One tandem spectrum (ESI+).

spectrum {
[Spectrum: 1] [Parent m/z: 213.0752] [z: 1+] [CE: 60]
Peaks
mz=110.072 | relInt=100 | annotation=C5H8N3+,
mz=72.082 | relInt=69 | annotation=C4H10N+,
mz=97.040 | relInt=61 | annotation=C4H5N2O+,
mz=84.081 | relInt=59 | annotation=C5H10N+,
mz=125.071 | relInt=57 | annotation=C6H9N2O+,
mz=95.061 | relInt=50 | annotation=C5H7N2+,
mz=55.935 | relInt=46,
mz=70.066 | relInt=39 | annotation=C4H8N+,
mz=83.061 | relInt=33 | annotation=C4H7N2+,
mz=174.985 | relInt=31,
mz=156.975 | relInt=18,
mz=69.046 | relInt=14 | annotation=C3H5N2+,
mz=56.050 | relInt=14 | annotation=C3H6N+,
mz=93.045 | relInt=13 | annotation=C5H5N2+,
mz=168.077 | relInt=13,
mz=112.112 | relInt=12,
mz=186.935 | relInt=11,
mz=81.046 | relInt=10 | annotation=C4H5N2+,
mz=119.019 | relInt=10,
mz=153.066 | relInt=8,
mz=55.055 | relInt=8 | annotation=C4H7+,
mz=194.945 | relInt=7,
mz=85.077 | relInt=7 | annotation=C4H9N2+,
mz=71.930 | relInt=7
}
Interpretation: Tentatively Arginine, NC(N)=NCCCC(N)C(=O)O (C6H14N4O2, [M+K]+). Likely class: Carboxylic acids and derivatives. This ion alone may not settle the call. The spectrum may be mixed. RT = 76 s

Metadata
Species: Rattus norvegicus
Acquired on: Thermo Q Exactive Orbitrap
Preparation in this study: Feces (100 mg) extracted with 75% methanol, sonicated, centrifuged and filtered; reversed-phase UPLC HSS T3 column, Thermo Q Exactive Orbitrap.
Material: feces
Treatment: normal saline (control)
Health: healthy control
Sample: duration: 2 weeks; chromatography: Reversed phase; ACQUITY UPLC HSS T3 (100 x 2.1mm, 1.8um)
Project: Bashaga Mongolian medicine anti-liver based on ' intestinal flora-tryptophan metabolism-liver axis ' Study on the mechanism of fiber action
